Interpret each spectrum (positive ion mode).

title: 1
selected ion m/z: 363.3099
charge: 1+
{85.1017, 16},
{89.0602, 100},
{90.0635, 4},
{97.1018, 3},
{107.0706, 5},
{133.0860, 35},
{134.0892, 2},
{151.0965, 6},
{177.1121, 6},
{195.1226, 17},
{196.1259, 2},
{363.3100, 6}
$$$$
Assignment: Tentatively 3,6,9,12-Tetraoxatetracosan-1-ol, CCCCCCCCCCCCOCCOCCOCCOCCO or a related isomer (C20H42O5, [M+H]+). Class: Organooxygen compounds. Confidence 0.57. Retention 5.3 min.
Annotated peaks: 363.3100: C20H43O5+ (precursor); 195.1226: C8H19O5+ (C12H24 lost); 151.0965: C6H15O4+; 107.0706: C4H11O3+; 85.1017: C6H13+
Chance of each structure for C20H42O5 [M+H]+: 3,6,9,12-Tetraoxatetracosan-1-ol, CCCCCCCCCCCCOCCOCCOCCOCCO: 30%; 2-[2-[2-[2-(3-methylundecoxy)ethoxy]ethoxy]ethoxy]ethanol, CCCCCCCCC(C)CCOCCOCCOCCOCCO: 3%; something else: 67%

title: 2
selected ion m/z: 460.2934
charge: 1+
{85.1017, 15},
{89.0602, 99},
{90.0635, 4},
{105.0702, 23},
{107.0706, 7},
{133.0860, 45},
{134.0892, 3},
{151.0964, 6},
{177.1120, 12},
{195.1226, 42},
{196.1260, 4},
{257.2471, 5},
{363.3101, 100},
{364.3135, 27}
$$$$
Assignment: [M+NH4]+ of C20H42O8S; probably CCCCCCCCCCCCOCCOCCOCCOCCOS(=O)(=O)O or a near isomer. Class: Organic sulfuric acids and derivatives. Confidence 0.74. Retention 5.3 min.
Annotated peaks: 363.3101: C20H43O5+ (H3NO3S lost); 257.2471: C16H33O2+; 195.1226: C8H19O5+; 177.1120: C8H17O4+; 151.0964: C6H15O4+; 133.0860: C6H13O3+; 107.0706: C4H11O3+; 105.0702: C8H9+; 89.0602: C4H9O2+; 85.1017: C6H13+
Chance of each structure for C20H42O8S [M+NH4]+: CCCCCCCCCCCCOCCOCCOCCOCCOS(=O)(=O)O: 74%; something else: 26%

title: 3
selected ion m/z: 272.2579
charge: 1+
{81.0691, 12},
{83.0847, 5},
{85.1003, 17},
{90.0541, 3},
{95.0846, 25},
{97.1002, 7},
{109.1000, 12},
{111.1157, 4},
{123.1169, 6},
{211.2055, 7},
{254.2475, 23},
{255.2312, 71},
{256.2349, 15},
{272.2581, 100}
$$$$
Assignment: Ion formula probably C16H34NO2+. This scan alone may not settle the call. Confidence 0.77. Retention 5.3 min.
Annotated peaks: 272.2581: C16H34NO2+ (precursor); 255.2312: C16H31O2+ (NH3 lost); 254.2475: C16H32NO+ (H2O lost); 211.2055: C14H27O+ (C2H7NO lost); 123.1169: C9H15+ (C7H19NO2 lost); 95.0846: C7H11+ (C9H23NO2 lost); 90.0541: C3H8NO2+ (C13H26 lost); 85.1003: C6H13+ (C10H21NO2 lost); 83.0847: C6H11+ (C10H23NO2 lost); 81.0691: C6H9+ (C10H25NO2 lost)

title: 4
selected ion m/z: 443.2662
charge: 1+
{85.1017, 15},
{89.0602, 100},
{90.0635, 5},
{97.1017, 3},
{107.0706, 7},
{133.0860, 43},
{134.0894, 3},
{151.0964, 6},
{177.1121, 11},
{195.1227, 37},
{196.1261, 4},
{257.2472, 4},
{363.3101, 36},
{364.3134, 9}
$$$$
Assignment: [M+H]+ of C20H42O8S; probably CCCCCCCCCCCCOCCOCCOCCOCCOS(=O)(=O)O or a near isomer. Class: Organic sulfuric acids and derivatives. Confidence 0.73. Retention 5.3 min.
Annotated peaks: 363.3101: C20H43O5+ (SO3 lost); 195.1227: C8H19O5+; 177.1121: C8H17O4+; 151.0964: C6H15O4+; 133.0860: C6H13O3+; 107.0706: C4H11O3+; 89.0602: C4H9O2+; 85.1017: C6H13+
Chance of each structure for C20H42O8S [M+H]+: CCCCCCCCCCCCOCCOCCOCCOCCOS(=O)(=O)O: 73%; something else: 27%

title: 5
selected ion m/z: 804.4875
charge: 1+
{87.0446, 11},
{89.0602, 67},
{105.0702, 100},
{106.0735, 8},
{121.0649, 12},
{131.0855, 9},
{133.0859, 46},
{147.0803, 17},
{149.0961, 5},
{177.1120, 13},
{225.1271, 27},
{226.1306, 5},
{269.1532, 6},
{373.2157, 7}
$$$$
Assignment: C44H70NO12+; most likely C44H66O12 as [M+NH4]+. No structure assigned. Confidence 0.71. Retention 5.3 min.
Annotated peaks: 373.2157: C26H29O2+; 269.1532: C18H21O2+; 225.1271: C16H17O+; 149.0961: C10H13O+; 147.0803: C10H11O+; 131.0855: C10H11+; 121.0649: C8H9O+; 105.0702: C8H9+; 87.0446: C4H7O2+

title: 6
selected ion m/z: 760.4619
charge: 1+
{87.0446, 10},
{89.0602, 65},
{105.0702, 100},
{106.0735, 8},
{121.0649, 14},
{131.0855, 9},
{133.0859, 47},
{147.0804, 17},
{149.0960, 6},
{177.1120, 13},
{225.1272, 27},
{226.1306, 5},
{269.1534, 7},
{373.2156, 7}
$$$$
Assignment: Small ions: 149.0960 C10H13O+, 133.0859 C6H13O3+, 131.0855 C10H11+, 121.0649 C8H9O+, 105.0702 C8H9+, 89.0602 C4H9O2+, 87.0446 C4H7O2+. Formula: undetermined. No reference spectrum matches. Retention 5.3 min.

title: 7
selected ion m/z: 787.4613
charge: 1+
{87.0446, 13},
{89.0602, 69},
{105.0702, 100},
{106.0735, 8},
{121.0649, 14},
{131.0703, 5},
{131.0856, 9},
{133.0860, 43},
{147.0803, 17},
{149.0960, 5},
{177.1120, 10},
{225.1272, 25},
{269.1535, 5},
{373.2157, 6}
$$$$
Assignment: C39H72KO13+; most likely C39H72O13 as [M+K]+. No structure assigned. Another ion of the same compound would help confirm this. Confidence 0.71. Retention 5.3 min.
Annotated peaks: 269.1535: C18H21O2+; 225.1272: C16H17O+; 177.1120: C8H17O4+; 149.0960: C10H13O+; 147.0803: C10H11O+; 133.0860: C6H13O3+; 131.0856: C10H11+; 131.0703: C6H11O3+; 121.0649: C8H9O+; 105.0702: C8H9+; 89.0602: C4H9O2+; 87.0446: C4H7O2+

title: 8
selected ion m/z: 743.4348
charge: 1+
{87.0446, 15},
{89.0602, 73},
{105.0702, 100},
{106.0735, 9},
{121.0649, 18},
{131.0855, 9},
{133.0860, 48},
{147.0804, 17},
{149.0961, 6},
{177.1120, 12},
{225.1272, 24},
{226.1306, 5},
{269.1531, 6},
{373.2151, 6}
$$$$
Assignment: Tentative formulas, best first: C42H63O11+ 0.52. Top candidate: [M+H]+ of C42H62O11. Under C42H63O11+: fragment formulas: 373.2151 C26H29O2+, 269.1531 C18H21O2+, 225.1272 C16H17O+, 149.0961 C10H13O+, 147.0804 C10H11O+, 131.0855 C10H11+, 121.0649 C8H9O+, 105.0702 C8H9+, 87.0446 C4H7O2+. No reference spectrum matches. Retention 5.3 min.

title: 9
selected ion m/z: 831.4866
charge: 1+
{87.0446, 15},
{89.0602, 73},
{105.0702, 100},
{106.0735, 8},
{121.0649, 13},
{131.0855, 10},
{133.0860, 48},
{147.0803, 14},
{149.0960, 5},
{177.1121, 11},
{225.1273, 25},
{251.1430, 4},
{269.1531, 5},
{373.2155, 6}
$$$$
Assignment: Ion formula probably C41H76KO14+. Another ion of the same compound would help confirm this. Confidence 0.70. Retention 5.3 min.
Annotated peaks: 269.1531: C18H21O2+; 251.1430: C18H19O+; 225.1273: C16H17O+; 177.1121: C8H17O4+; 149.0960: C10H13O+; 147.0803: C10H11O+; 133.0860: C6H13O3+; 131.0855: C10H11+; 121.0649: C8H9O+; 105.0702: C8H9+; 89.0602: C4H9O2+; 87.0446: C4H7O2+

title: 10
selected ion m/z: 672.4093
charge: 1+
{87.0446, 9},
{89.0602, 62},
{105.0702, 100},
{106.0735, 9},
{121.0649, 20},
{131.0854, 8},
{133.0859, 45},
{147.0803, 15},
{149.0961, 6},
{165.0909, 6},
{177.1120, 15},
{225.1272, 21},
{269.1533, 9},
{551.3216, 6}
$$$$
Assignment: Small ions: 149.0961 C10H13O+, 133.0859 C6H13O3+, 131.0854 C10H11+, 121.0649 C8H9O+, 105.0702 C8H9+, 89.0602 C4H9O2+, 87.0446 C4H7O2+. Formula: undetermined. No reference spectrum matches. Retention 5.3 min.

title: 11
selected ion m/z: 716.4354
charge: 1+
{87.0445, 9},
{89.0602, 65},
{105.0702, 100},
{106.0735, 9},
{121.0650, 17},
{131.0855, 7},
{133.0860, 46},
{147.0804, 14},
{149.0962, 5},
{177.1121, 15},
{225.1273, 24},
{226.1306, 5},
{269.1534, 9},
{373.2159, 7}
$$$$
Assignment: Ion formula probably C40H62NO10+. Confidence 0.57. Retention 5.3 min.
Annotated peaks: 373.2159: C26H29O2+; 269.1534: C18H21O2+; 225.1273: C16H17O+; 149.0962: C10H13O+; 147.0804: C10H11O+; 131.0855: C10H11+; 121.0650: C8H9O+; 105.0702: C8H9+; 87.0445: C4H7O2+

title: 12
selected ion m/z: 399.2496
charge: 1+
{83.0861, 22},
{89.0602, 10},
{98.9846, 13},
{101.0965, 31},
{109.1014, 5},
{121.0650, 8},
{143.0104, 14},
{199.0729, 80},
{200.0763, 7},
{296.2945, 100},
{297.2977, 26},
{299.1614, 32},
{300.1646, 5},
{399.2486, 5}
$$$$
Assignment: [M+H]+ of C18H39O7P, probably Tri(butoxyethyl)phosphate, CCCCOCCOP(=O)(OCCOCCCC)OCCOCCCC. Class: Organic phosphoric acids and derivatives. Confidence 0.90. Retention 5.3 min.
Annotated peaks: 399.2486: C18H40O7P+ (precursor); 299.1614: C12H28O6P+ from *OP(=O)(OCCOCCCC)OCCOCCCC; 199.0729: C6H16O5P+; 143.0104: C2H8O5P+; 121.0650: C8H9O+; 109.1014: C8H13+; 101.0965: C6H13O+ from *CCOCCCC; 98.9846: H4O4P+; 89.0602: C4H9O2+; 83.0861: C6H11+
Chance of each structure for C18H39O7P [M+H]+: Tri(butoxyethyl)phosphate, CCCCOCCOP(=O)(OCCOCCCC)OCCOCCCC: 90%; something else: 10%

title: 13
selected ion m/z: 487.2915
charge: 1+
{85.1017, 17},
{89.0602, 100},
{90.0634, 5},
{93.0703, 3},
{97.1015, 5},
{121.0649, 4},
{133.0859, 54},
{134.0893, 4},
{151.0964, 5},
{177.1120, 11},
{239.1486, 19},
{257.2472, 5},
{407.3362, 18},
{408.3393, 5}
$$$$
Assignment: Tentatively C12-alkyl-5-ethoxy-sulfate, CCCCCCCCCCCCOCCOCCOCCOCCOCCOS(=O)(=O)O or a related isomer (C22H46O9S, [M+H]+). Class: Organic sulfuric acids and derivatives. Confidence 0.62. Retention 5.3 min.
Annotated peaks: 407.3362: C22H47O6+ (SO3 lost); 257.2472: C16H33O2+; 239.1486: C10H23O6+; 177.1120: C8H17O4+; 151.0964: C6H15O4+; 133.0859: C6H13O3+; 97.1015: C7H13+; 89.0602: C4H9O2+; 85.1017: C6H13+
Chance of each structure for C22H46O9S [M+H]+: C12-alkyl-5-ethoxy-sulfate, CCCCCCCCCCCCOCCOCCOCCOCCOCCOS(=O)(=O)O: 62%; something else: 38%

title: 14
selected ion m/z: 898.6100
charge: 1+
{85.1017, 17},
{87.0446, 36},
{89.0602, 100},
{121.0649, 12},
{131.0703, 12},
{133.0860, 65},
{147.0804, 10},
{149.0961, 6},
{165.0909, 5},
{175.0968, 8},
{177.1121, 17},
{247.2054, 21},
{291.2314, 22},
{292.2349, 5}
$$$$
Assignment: Tentatively CCCCCCCCCc1ccc(OCCOCCOCCOCCOCCOCCOCCOCCOCCOCCOCCOCCOCCOCCOCCO)cc1 or a related isomer (C45H84O16, [M+NH4]+). Confidence 0.52. Retention 5.4 min.
Annotated peaks: 291.2314: C19H31O2+; 247.2054: C17H27O+; 177.1121: C8H17O4+; 175.0968: C8H15O4+; 165.0909: C10H13O2+; 149.0961: C10H13O+; 147.0804: C10H11O+; 133.0860: C6H13O3+; 131.0703: C6H11O3+; 121.0649: C8H9O+; 89.0602: C4H9O2+; 87.0446: C4H7O2+; 85.1017: C6H13+
Chance of each structure for C45H84O16 [M+NH4]+: CCCCCCCCCc1ccc(OCCOCCOCCOCCOCCOCCOCCOCCOCCOCCOCCOCCOCCOCCOCCO)cc1: 39%; CCC(C)CCC(CC)c1ccc(OCCOCCOCCOCCOCCOCCOCCOCCOCCOCCOCCOCCOCCOCCOCCO)cc1: 4%; something else: 57%

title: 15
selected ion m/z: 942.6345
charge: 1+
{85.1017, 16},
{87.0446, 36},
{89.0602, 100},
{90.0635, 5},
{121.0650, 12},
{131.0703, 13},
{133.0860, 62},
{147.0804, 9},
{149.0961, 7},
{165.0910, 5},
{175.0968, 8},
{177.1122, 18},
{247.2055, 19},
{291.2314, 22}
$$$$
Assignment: Tentatively CCCCCCCCCc1ccc(OCCOCCOCCOCCOCCOCCOCCOCCOCCOCCOCCOCCOCCOCCOCCOCCO)cc1 or a related isomer (C47H88O17, [M+NH4]+). Confidence 0.52. Retention 5.4 min.
Annotated peaks: 291.2314: C19H31O2+; 247.2055: C17H27O+; 177.1122: C8H17O4+; 175.0968: C8H15O4+; 165.0910: C10H13O2+; 149.0961: C10H13O+; 147.0804: C10H11O+; 133.0860: C6H13O3+; 131.0703: C6H11O3+; 121.0650: C8H9O+; 89.0602: C4H9O2+; 87.0446: C4H7O2+; 85.1017: C6H13+
Chance of each structure for C47H88O17 [M+NH4]+: CCCCCCCCCc1ccc(OCCOCCOCCOCCOCCOCCOCCOCCOCCOCCOCCOCCOCCOCCOCCOCCO)cc1: 37%; CCCCCCC(C)(C)c1ccc(OCCOCCOCCOCCOCCOCCOCCOCCOCCOCCOCCOCCOCCOCCOCCOCCO)cc1: 7%; CCCCCC(C)(CC)c1ccc(OCCOCCOCCOCCOCCOCCOCCOCCOCCOCCOCCOCCOCCOCCOCCOCCO)cc1: 6%; CCCC(C)(CC(C)C)c1ccc(OCCOCCOCCOCCOCCOCCOCCOCCOCCOCCOCCOCCOCCOCCOCCOCCO)cc1: 6%; something else: 44%

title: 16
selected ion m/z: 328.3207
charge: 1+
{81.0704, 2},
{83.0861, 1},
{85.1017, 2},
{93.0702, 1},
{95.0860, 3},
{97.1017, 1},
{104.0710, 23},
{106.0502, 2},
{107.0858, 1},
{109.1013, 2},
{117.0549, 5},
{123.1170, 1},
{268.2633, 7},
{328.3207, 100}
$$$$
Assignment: Ion formula C20H42NO2+; adduct and structure open. This scan alone may not settle the call. Confidence 0.93. Retention 5.4 min.
Annotated peaks: 328.3207: C20H42NO2+ (precursor); 268.2633: C17H34NO+ (C3H8O lost); 123.1170: C9H15+; 109.1013: C8H13+; 107.0858: C8H11+; 104.0710: C4H10NO2+; 97.1017: C7H13+; 95.0860: C7H11+; 93.0702: C7H9+; 85.1017: C6H13+; 83.0861: C6H11+; 81.0704: C6H9+
Chance of each structure for C20H41NO2 [M+H]+: carboxymethyl-hexadecyl-dimethylazanium, CCCCCCCCCCCCCCCC[N+](C)(C)CC(=O)[O-]: 19%; something else: 81%

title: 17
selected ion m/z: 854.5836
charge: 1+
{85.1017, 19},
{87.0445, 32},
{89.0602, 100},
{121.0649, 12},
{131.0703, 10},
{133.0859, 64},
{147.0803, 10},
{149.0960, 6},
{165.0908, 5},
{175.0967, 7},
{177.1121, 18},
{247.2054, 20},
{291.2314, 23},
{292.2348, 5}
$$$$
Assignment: Tentatively CCCCCCCCCc1ccc(OCCOCCOCCOCCOCCOCCOCCOCCOCCOCCOCCOCCOCCOCCO)cc1 or a related isomer (C43H80O15, [M+NH4]+). Class: Phenol ethers. Confidence 0.52. Retention 5.4 min.
Annotated peaks: 291.2314: C19H31O2+; 247.2054: C17H27O+; 177.1121: C8H17O4+; 175.0967: C8H15O4+; 165.0908: C10H13O2+; 149.0960: C10H13O+; 147.0803: C10H11O+; 133.0859: C6H13O3+; 131.0703: C6H11O3+; 121.0649: C8H9O+; 89.0602: C4H9O2+; 87.0445: C4H7O2+; 85.1017: C6H13+
Chance of each structure for C43H80O15 [M+NH4]+: CCCCCCCCCc1ccc(OCCOCCOCCOCCOCCOCCOCCOCCOCCOCCOCCOCCOCCOCCO)cc1: 33%; CCC(C)CCC(CC)c1ccc(OCCOCCOCCOCCOCCOCCOCCOCCOCCOCCOCCOCCOCCOCCO)cc1: 6%; CCCCCCC(C)(C)c1ccc(OCCOCCOCCOCCOCCOCCOCCOCCOCCOCCOCCOCCOCCOCCO)cc1: 4%; something else: 57%

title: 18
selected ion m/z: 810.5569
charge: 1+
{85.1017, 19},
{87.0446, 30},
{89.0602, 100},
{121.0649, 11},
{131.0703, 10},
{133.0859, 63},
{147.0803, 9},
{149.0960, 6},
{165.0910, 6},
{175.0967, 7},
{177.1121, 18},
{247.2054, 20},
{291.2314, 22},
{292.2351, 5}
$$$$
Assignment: Tentatively CCCCCCCCCc1ccc(OCCOCCOCCOCCOCCOCCOCCOCCOCCOCCOCCOCCOCCO)cc1 or a related isomer (C41H76O14, [M+NH4]+). Class: Phenol ethers. Confidence 0.52. Retention 5.4 min.
Annotated peaks: 291.2314: C19H31O2+; 247.2054: C17H27O+; 177.1121: C8H17O4+; 175.0967: C8H15O4+; 165.0910: C10H13O2+; 149.0960: C10H13O+; 147.0803: C10H11O+; 133.0859: C6H13O3+; 131.0703: C6H11O3+; 121.0649: C8H9O+; 89.0602: C4H9O2+; 87.0446: C4H7O2+; 85.1017: C6H13+
Chance of each structure for C41H76O14 [M+NH4]+: CCCCCCCCCc1ccc(OCCOCCOCCOCCOCCOCCOCCOCCOCCOCCOCCOCCOCCO)cc1: 23%; CCCCCCC(C)(C)c1ccc(OCCOCCOCCOCCOCCOCCOCCOCCOCCOCCOCCOCCOCCO)cc1: 5%; CCC(C)CCC(CC)c1ccc(OCCOCCOCCOCCOCCOCCOCCOCCOCCOCCOCCOCCOCCO)cc1: 5%; CCCCCC(C)(CC)c1ccc(OCCOCCOCCOCCOCCOCCOCCOCCOCCOCCOCCOCCOCCO)cc1: 3%; something else: 64%

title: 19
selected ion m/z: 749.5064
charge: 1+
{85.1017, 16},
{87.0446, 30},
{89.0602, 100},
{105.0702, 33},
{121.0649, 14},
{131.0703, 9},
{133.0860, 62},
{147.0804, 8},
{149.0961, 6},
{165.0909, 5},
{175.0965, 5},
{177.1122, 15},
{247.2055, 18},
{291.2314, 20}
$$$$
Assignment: Tentatively CCCCCCCCCc1ccc(OCCOCCOCCOCCOCCOCCOCCOCCOCCOCCOCCOCCO)cc1 or a related isomer (C39H72O13, [M+H]+). Confidence 0.52. Retention 5.4 min.
Annotated peaks: 291.2314: C19H31O2+; 247.2055: C17H27O+; 177.1122: C8H17O4+; 175.0965: C8H15O4+; 165.0909: C10H13O2+; 149.0961: C10H13O+; 147.0804: C10H11O+; 133.0860: C6H13O3+; 131.0703: C6H11O3+; 121.0649: C8H9O+; 105.0702: C8H9+; 89.0602: C4H9O2+; 87.0446: C4H7O2+; 85.1017: C6H13+
Chance of each structure for C39H72O13 [M+H]+: CCCCCCCCCc1ccc(OCCOCCOCCOCCOCCOCCOCCOCCOCCOCCOCCOCCO)cc1: 38%; something else: 62%

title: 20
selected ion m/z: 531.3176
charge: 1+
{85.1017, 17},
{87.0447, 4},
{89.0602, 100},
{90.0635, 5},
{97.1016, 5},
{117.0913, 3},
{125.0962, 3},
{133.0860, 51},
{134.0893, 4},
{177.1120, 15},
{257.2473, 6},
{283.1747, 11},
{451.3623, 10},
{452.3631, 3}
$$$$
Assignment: Tentatively CCCCCCCCCCCCOCCOCCOCCOCCOCCOCCOS(=O)(=O)O or a related isomer (C24H50O10S, [M+H]+). Confidence 0.60. Retention 5.4 min.
Annotated peaks: 451.3623: C24H51O7+ (SO3 lost); 283.1747: C12H27O7+; 257.2473: C16H33O2+; 177.1120: C8H17O4+; 133.0860: C6H13O3+; 97.1016: C7H13+; 89.0602: C4H9O2+; 85.1017: C6H13+
Chance of each structure for C24H50O10S [M+H]+: CCCCCCCCCCCCOCCOCCOCCOCCOCCOCCOS(=O)(=O)O: 60%; something else: 40%

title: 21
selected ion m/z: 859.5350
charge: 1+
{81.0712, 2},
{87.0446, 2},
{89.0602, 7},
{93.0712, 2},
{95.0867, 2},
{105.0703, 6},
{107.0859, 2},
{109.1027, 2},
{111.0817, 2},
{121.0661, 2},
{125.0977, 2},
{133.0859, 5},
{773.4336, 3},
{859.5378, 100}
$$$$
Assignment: Ion formula probably C43H80NaO15+. Another ion of the same compound would help confirm this. Retention 5.4 min.

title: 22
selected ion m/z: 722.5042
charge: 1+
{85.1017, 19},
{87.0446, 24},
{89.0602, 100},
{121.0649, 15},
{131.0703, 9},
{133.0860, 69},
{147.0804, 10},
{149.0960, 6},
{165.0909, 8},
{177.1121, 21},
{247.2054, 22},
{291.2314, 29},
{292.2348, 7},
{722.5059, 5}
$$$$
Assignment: Tentatively CCCCCCCCCc1ccc(OCCOCCOCCOCCOCCOCCOCCOCCOCCOCCOCCO)cc1 or a related isomer (C37H68O12, [M+NH4]+). Class: Phenol ethers. Confidence 0.52. Retention 5.4 min.
Annotated peaks: 722.5059: C37H72NO12+ (precursor); 291.2314: C19H31O2+; 247.2054: C17H27O+; 177.1121: C8H17O4+; 165.0909: C10H13O2+; 149.0960: C10H13O+; 147.0804: C10H11O+; 133.0860: C6H13O3+; 131.0703: C6H11O3+; 121.0649: C8H9O+; 89.0602: C4H9O2+; 87.0446: C4H7O2+; 85.1017: C6H13+
Chance of each structure for C37H68O12 [M+NH4]+: CCCCCCCCCc1ccc(OCCOCCOCCOCCOCCOCCOCCOCCOCCOCCOCCO)cc1: 37%; CCCCCCC(C)(C)c1ccc(OCCOCCOCCOCCOCCOCCOCCOCCOCCOCCOCCO)cc1: 11%; CCC(C)CCC(CC)c1ccc(OCCOCCOCCOCCOCCOCCOCCOCCOCCOCCOCCO)cc1: 6%; something else: 46%

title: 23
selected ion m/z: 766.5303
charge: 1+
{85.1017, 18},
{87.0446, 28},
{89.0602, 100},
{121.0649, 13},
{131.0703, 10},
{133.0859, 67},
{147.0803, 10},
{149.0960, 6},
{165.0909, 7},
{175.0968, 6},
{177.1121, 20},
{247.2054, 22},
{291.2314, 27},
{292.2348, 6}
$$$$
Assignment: Tentatively CCCCCCCCCc1ccc(OCCOCCOCCOCCOCCOCCOCCOCCOCCOCCOCCOCCO)cc1 or a related isomer (C39H72O13, [M+NH4]+). Confidence 0.52. Retention 5.4 min.
Annotated peaks: 291.2314: C19H31O2+; 247.2054: C17H27O+; 177.1121: C8H17O4+; 175.0968: C8H15O4+; 165.0909: C10H13O2+; 149.0960: C10H13O+; 147.0803: C10H11O+; 133.0859: C6H13O3+; 131.0703: C6H11O3+; 121.0649: C8H9O+; 89.0602: C4H9O2+; 87.0446: C4H7O2+; 85.1017: C6H13+
Chance of each structure for C39H72O13 [M+NH4]+: CCCCCCCCCc1ccc(OCCOCCOCCOCCOCCOCCOCCOCCOCCOCCOCCOCCO)cc1: 33%; CCCCCCC(C)(C)c1ccc(OCCOCCOCCOCCOCCOCCOCCOCCOCCOCCOCCOCCO)cc1: 4%; something else: 63%

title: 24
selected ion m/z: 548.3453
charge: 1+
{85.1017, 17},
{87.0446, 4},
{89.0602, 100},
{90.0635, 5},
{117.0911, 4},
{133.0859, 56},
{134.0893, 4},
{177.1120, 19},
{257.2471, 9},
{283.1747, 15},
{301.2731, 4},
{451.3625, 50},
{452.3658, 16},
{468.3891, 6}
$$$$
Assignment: Tentatively CCCCCCCCCCCCOCCOCCOCCOCCOCCOCCOS(=O)(=O)O or a related isomer (C24H50O10S, [M+NH4]+). Class: Organic sulfuric acids and derivatives. Confidence 0.70. Retention 5.4 min.
Annotated peaks: 451.3625: C24H51O7+ (H3NO3S lost); 301.2731: C18H37O3+; 283.1747: C12H27O7+; 257.2471: C16H33O2+; 177.1120: C8H17O4+; 133.0859: C6H13O3+; 117.0911: C6H13O2+; 89.0602: C4H9O2+; 85.1017: C6H13+
Chance of each structure for C24H50O10S [M+NH4]+: CCCCCCCCCCCCOCCOCCOCCOCCOCCOCCOS(=O)(=O)O: 70%; something else: 30%

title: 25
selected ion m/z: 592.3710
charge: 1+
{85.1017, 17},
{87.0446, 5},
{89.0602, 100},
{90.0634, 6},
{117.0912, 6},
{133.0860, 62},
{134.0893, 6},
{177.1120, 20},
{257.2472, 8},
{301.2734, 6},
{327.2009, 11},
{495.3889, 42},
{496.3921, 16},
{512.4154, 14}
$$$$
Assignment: Tentatively CCCCCCCCCCCCOCCOCCOCCOCCOCCOCCOCCOS(=O)(=O)O or a related isomer (C26H54O11S, [M+NH4]+). Class: Organic sulfuric acids and derivatives. Confidence 0.56. Retention 5.4 min.
Annotated peaks: 495.3889: C26H55O8+ (H3NO3S lost); 327.2009: C14H31O8+; 301.2734: C18H37O3+; 257.2472: C16H33O2+; 177.1120: C8H17O4+; 133.0860: C6H13O3+; 117.0912: C6H13O2+; 89.0602: C4H9O2+; 87.0446: C4H7O2+; 85.1017: C6H13+
Chance of each structure for C26H54O11S [M+NH4]+: CCCCCCCCCCCCOCCOCCOCCOCCOCCOCCOCCOS(=O)(=O)O: 56%; something else: 44%

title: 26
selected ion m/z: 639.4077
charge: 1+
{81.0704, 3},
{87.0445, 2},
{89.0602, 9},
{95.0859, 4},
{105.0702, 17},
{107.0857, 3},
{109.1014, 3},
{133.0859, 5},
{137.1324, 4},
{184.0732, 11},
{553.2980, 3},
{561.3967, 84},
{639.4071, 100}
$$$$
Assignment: Ion formula C33H60NaO10+; adduct and structure open. This scan alone may not settle the call. Retention 5.4 min.

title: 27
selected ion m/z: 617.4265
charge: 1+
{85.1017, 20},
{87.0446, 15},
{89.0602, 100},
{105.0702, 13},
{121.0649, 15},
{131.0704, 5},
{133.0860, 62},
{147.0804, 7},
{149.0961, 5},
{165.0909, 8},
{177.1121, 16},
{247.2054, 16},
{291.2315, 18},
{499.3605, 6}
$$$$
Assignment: [M+H]+ of C33H60O10; probably Nonoxynol-9, CCCCCCCCCc1ccc(OCCOCCOCCOCCOCCOCCOCCOCCOCCO)cc1 or a near isomer. Confidence 0.81. Retention 5.4 min.
Annotated peaks: 291.2315: C19H31O2+; 247.2054: C17H27O+; 177.1121: C8H17O4+; 165.0909: C10H13O2+; 149.0961: C10H13O+; 147.0804: C10H11O+; 133.0860: C6H13O3+; 131.0704: C6H11O3+; 121.0649: C8H9O+; 105.0702: C8H9+; 89.0602: C4H9O2+; 87.0446: C4H7O2+; 85.1017: C6H13+
Chance of each structure for C33H60O10 [M+H]+: Nonoxynol-9, CCCCCCCCCc1ccc(OCCOCCOCCOCCOCCOCCOCCOCCOCCO)cc1: 49%; CCC(C)CCC(CC)c1ccc(OCCOCCOCCOCCOCCOCCOCCOCCOCCO)cc1: 10%; CCCCCCCCCc1ccccc1OCCOCCOCCOCCOCCOCCOCCOCCOCCO: 6%; CCC(C)CC(C)(CC)c1ccc(OCCOCCOCCOCCOCCOCCOCCOCCOCCO)cc1: 4%; something else: 31%

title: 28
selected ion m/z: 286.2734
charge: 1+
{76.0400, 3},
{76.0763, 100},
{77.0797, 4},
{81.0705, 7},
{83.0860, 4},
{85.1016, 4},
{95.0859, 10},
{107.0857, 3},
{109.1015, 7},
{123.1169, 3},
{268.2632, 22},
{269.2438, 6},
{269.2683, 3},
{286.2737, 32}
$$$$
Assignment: Tentatively N-(2-hydroxypropyl)tetradecanamide, CCCCCCCCCCCCCC(=O)NCC(C)O or a related isomer (C17H35NO2, [M+H]+). Class: Fatty Acyls. Confidence 0.61. Retention 5.4 min.
Annotated peaks: 286.2737: C17H36NO2+ (precursor); 268.2632: C17H34NO+ (H2O lost); 109.1015: C8H13+ (C9H23NO2 lost); 95.0859: C7H11+ (C10H25NO2 lost); 85.1016: C6H13+; 83.0860: C6H11+; 81.0705: C6H9+; 76.0763: C3H10NO+
Chance of each structure for C17H35NO2 [M+H]+: N-(2-hydroxypropyl)tetradecanamide, CCCCCCCCCCCCCC(=O)NCC(C)O: 61%; something else: 39%

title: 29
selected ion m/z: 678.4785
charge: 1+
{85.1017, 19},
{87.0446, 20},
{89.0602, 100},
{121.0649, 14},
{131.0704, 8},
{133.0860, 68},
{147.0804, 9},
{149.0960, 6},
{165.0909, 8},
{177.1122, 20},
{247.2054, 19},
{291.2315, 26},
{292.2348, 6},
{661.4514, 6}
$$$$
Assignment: Tentatively CCCCCCCCCc1ccc(OCCOCCOCCOCCOCCOCCOCCOCCOCCOCCO)cc1 or a related isomer (C35H64O11, [M+NH4]+). Class: Phenol ethers. Confidence 0.52. Retention 5.4 min.
Annotated peaks: 661.4514: C35H65O11+ (NH3 lost); 291.2315: C19H31O2+; 247.2054: C17H27O+; 177.1122: C8H17O4+; 165.0909: C10H13O2+; 149.0960: C10H13O+; 147.0804: C10H11O+; 133.0860: C6H13O3+; 131.0704: C6H11O3+; 121.0649: C8H9O+; 89.0602: C4H9O2+; 87.0446: C4H7O2+; 85.1017: C6H13+
Chance of each structure for C35H64O11 [M+NH4]+: CCCCCCCCCc1ccc(OCCOCCOCCOCCOCCOCCOCCOCCOCCOCCO)cc1: 18%; CCCCCCC(C)(C)c1ccc(OCCOCCOCCOCCOCCOCCOCCOCCOCCOCCO)cc1: 14%; CC(C)CC(C)CC(C)c1ccc(OCCOCCOCCOCCOCCOCCOCCOCCOCCOCCO)cc1: 6%; something else: 62%

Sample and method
Listed for the study as a whole: Homo sapiens, environmental samples
Instrument: Orbitrap (Q-Exactive)
Preparation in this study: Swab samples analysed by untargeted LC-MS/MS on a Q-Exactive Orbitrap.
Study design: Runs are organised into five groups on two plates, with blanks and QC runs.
Material: swab
